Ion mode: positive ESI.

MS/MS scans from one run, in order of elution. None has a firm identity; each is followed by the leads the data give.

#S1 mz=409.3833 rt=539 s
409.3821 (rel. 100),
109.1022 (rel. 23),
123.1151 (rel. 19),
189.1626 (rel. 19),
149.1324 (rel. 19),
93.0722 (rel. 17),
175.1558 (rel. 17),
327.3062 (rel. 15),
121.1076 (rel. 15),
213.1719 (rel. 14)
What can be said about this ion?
Tentative composition C30H49+. A better scan would help confirm this.

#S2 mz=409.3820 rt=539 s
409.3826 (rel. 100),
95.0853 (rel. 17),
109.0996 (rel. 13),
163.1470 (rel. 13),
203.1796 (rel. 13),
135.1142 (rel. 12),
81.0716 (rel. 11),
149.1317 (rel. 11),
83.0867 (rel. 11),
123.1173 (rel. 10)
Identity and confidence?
Ion formula C30H49+; adduct and structure open.

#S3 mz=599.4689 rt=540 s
411.3613 (rel. 100) <C29H47O+>,
412.3644 (rel. 30),
394.3449 (rel. 5),
597.4711 (rel. 4),
413.3710 (rel. 4),
113.0702 (rel. 4),
156.1154 (rel. 3),
157.1048 (rel. 3),
317.1703 (rel. 2),
121.1001 (rel. 1)
Annotation?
Ion formula C38H63O5+; adduct and structure open. A better scan would help confirm this.

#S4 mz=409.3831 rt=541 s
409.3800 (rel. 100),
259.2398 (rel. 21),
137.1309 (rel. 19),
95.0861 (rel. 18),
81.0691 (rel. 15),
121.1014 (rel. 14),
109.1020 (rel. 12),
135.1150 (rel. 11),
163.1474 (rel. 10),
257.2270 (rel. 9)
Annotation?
Ion formula C30H49+; adduct and structure open.

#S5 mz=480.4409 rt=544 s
226.2164 (rel. 100) <C14H28NO+>,
244.2282 (rel. 33),
227.2224 (rel. 22),
480.4355 (rel. 6) <C30H58NO3+ (precursor)>,
254.2482 (rel. 5),
245.2286 (rel. 4),
299.2874 (rel. 2),
219.1463 (rel. 2),
198.1828 (rel. 2),
216.1994 (rel. 2)
Annotation?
Tentative composition C30H58NO3+. A better scan would help confirm this.

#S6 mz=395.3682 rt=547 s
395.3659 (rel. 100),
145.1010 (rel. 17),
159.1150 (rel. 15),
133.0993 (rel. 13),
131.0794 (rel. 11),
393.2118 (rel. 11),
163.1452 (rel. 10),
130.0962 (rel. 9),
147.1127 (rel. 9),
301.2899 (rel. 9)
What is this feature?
Ion formula C29H47+; adduct and structure open. A better scan would help confirm this.

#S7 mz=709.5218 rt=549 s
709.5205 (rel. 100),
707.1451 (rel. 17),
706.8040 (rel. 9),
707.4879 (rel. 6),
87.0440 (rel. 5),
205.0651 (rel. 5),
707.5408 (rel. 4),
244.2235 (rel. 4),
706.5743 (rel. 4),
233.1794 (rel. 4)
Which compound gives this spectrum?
Small ions: 87.0440 C4H7O2+.

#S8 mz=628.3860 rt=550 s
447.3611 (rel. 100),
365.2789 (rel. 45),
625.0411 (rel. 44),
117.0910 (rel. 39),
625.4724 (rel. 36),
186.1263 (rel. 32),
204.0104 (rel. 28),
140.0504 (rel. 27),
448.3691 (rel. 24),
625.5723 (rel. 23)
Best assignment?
Small ions: 117.0910 C6H13O2+.

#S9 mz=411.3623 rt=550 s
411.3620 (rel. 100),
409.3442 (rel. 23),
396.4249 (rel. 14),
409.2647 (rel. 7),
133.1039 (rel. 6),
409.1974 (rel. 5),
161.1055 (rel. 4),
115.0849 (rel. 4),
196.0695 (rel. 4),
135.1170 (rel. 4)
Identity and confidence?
Tentative composition C29H47O+.

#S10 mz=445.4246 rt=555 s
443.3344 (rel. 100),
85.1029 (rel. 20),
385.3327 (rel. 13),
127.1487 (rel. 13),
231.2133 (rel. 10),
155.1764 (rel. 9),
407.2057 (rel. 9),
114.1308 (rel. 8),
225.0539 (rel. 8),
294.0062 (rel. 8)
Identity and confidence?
Tentative composition C27H57O4+. A better scan would help confirm this. Much of the strong signal is not assigned to this ion.

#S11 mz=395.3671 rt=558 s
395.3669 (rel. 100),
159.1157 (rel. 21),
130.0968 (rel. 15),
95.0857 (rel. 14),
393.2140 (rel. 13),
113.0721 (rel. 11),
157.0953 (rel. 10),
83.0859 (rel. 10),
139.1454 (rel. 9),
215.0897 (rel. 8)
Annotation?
Tentative composition C29H47+.

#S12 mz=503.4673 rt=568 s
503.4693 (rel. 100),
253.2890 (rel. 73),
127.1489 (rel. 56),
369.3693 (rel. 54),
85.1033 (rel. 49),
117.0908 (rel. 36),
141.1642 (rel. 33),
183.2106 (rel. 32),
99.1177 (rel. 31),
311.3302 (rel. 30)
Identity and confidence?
Small ions: 117.0908 C6H13O2+.

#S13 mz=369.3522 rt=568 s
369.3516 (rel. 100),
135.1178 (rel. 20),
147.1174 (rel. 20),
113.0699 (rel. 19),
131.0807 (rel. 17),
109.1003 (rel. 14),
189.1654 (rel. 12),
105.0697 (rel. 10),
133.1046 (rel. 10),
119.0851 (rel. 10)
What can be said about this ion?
Tentative composition C27H45+.

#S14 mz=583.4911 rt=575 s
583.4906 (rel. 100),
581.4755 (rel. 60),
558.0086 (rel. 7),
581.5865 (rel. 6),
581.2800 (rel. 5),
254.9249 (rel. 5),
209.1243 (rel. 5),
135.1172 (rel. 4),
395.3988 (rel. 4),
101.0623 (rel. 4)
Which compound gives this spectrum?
Ion formula C33H68NaO6+; adduct and structure open. This ion alone may not settle the call.

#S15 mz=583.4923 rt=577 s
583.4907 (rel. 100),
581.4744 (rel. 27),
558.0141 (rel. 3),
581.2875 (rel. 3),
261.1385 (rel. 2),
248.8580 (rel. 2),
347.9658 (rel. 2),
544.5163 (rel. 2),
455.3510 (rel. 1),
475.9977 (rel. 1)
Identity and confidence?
Tentative composition C33H68NaO6+. This ion alone may not settle the call.

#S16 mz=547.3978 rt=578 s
305.1384 (rel. 100) <C17H21O5+>,
193.0121 (rel. 43) <C9H5O5+>,
306.1394 (rel. 23),
323.1511 (rel. 13),
545.3717 (rel. 9),
211.0330 (rel. 8),
324.1489 (rel. 7),
194.0187 (rel. 6),
219.0677 (rel. 5),
545.2660 (rel. 5)
Identity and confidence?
Likely formula C33H54O6 ([M+H]+, ion C33H55O6+). A better scan would help confirm this.
Possible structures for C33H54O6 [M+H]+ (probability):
- Tris(2-ethylhexyl)trimellitate, CCCCC(CC)COC(=O)c1ccc(C(=O)OCC(CC)CCCC)c(C(=O)OCC(CC)CCCC)c1 29%
- trioctyl benzene-1,2,4-tricarboxylate, CCCCCCCCOC(=O)c1ccc(C(=O)OCCCCCCCC)c(C(=O)OCCCCCCCC)c1 27%
- trioctan-2-yl benzene-1,2,4-tricarboxylate, CCCCCCC(C)OC(=O)c1ccc(C(=O)OC(C)CCCCCC)c(C(=O)OC(C)CCCCCC)c1 3%
- none of these 41%

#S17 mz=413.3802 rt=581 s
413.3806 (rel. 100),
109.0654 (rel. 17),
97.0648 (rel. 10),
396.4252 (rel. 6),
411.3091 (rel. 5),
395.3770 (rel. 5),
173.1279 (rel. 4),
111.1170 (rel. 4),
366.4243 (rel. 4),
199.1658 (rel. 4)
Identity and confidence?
Small ions: 173.1279 C8H17N2O2+, 111.1170 C8H15+, 97.0648 C6H9O+.

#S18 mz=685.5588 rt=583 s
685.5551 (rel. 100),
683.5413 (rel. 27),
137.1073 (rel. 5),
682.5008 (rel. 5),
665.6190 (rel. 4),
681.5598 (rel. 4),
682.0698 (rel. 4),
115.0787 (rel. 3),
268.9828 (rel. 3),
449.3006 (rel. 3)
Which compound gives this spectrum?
Small ions: 137.1073 C8H13N2+.

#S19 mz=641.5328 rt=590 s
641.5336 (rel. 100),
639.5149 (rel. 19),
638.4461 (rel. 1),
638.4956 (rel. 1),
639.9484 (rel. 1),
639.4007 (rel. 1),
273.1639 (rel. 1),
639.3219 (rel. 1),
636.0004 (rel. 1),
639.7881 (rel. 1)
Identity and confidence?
Candidate ion formulas, none certain: C38H73O7+ (47% of fragment height).

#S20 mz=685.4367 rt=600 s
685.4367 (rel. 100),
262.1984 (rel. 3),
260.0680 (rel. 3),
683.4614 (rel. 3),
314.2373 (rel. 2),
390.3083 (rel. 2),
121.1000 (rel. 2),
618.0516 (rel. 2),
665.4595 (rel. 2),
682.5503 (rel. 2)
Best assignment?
Ion formula C42H63NaO4P+; adduct and structure open. This ion alone may not settle the call.

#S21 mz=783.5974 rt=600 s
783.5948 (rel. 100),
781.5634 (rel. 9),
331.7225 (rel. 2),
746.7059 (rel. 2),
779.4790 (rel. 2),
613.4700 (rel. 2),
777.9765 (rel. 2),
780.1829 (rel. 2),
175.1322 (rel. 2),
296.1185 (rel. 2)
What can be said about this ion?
Not annotated.

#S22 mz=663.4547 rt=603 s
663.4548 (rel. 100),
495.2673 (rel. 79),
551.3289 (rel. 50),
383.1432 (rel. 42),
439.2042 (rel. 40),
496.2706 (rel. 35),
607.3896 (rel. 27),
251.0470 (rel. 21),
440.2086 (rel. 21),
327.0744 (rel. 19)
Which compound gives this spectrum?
[M+H]+ of C42H63O4P, probably Tris(2,4-di-tert-butylphenyl)phosphate, CC(C)(C)c1ccc(OP(=O)(Oc2ccc(C(C)(C)C)cc2C(C)(C)C)Oc2ccc(C(C)(C)C)cc2C(C)(C)C)c(C(C)(C)C)c1.

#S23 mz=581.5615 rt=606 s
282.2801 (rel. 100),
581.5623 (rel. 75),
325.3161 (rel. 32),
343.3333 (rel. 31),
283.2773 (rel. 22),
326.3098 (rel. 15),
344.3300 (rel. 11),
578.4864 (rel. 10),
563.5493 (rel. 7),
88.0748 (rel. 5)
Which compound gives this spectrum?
Tentative composition C36H73N2O3+. A better scan would help confirm this.

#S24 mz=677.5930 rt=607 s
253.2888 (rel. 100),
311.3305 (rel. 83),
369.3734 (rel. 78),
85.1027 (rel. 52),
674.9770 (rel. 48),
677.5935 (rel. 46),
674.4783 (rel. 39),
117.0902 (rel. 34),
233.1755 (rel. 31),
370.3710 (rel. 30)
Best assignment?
Unassigned.

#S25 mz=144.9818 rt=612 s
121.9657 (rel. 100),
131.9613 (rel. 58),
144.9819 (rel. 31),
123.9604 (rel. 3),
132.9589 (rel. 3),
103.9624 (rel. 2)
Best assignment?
Tentative composition C2H7ClO3P+. A better scan would help confirm this. Much of the strong signal is not assigned to this ion.

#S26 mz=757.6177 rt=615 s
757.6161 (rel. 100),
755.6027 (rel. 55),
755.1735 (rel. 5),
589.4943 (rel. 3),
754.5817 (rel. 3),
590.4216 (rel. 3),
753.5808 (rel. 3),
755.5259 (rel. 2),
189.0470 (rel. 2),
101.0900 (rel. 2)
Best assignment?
Tentative composition C43H86N2O6P+. A better scan would help confirm this.

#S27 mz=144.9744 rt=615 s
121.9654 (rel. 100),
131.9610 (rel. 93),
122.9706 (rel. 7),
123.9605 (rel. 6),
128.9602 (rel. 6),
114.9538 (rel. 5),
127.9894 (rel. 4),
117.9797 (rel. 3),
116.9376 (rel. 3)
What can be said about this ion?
Reads as inorganic or metal-containing ion. A better scan would help confirm this.

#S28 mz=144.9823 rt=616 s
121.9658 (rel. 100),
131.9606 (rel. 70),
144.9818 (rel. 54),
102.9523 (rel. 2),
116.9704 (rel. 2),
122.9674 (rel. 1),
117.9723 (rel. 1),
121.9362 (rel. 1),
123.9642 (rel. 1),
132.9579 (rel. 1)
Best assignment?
Reads as inorganic or metal-containing ion.

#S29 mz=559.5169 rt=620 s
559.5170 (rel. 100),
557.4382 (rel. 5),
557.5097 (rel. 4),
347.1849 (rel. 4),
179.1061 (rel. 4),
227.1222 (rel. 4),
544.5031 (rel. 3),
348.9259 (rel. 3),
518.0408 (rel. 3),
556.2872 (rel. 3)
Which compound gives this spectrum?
Tentative composition C34H68N2NaO2+. This ion alone may not settle the call.

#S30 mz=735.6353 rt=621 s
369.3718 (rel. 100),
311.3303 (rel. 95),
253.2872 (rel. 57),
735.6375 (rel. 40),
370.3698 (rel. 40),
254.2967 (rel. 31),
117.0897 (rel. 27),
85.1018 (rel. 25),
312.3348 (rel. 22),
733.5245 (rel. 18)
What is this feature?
Unassigned.

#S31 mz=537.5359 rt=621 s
282.2786 (rel. 100) <C18H36NO+>,
537.5357 (rel. 66) <C34H69N2O2+ (precursor)>,
283.2785 (rel. 17),
299.3066 (rel. 16),
281.2936 (rel. 14) <C18H37N2+>,
535.4517 (rel. 10),
217.1123 (rel. 8),
197.0654 (rel. 7),
449.3048 (rel. 7),
513.0187 (rel. 7)
Annotation?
Likely formula C34H68N2O2 ([M+H]+, ion C34H69N2O2+).
Possible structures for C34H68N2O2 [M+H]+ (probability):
- N-[2-(hexadecanoylamino)ethyl]hexadecanamide, CCCCCCCCCCCCCCCC(=O)NCCNC(=O)CCCCCCCCCCCCCCC 38%
- 2-hexyl-N-[2-(2-hexyldecanoylamino)ethyl]decanamide, CCCCCCCCC(CCCCCC)C(=O)NCCNC(=O)C(CCCCCC)CCCCCCCC 5%
- none of these 57%

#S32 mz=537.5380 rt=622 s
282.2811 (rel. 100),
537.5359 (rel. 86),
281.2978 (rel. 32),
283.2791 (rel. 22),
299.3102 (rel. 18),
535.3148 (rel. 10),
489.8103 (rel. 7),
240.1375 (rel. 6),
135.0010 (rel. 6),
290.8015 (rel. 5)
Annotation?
Tentative composition C34H69N2O2+. A better scan would help confirm this.

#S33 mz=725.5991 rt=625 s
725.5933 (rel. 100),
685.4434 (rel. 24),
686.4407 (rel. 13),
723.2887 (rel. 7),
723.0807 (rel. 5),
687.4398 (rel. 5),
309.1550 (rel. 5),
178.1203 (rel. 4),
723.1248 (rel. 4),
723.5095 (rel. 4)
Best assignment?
Not annotated.
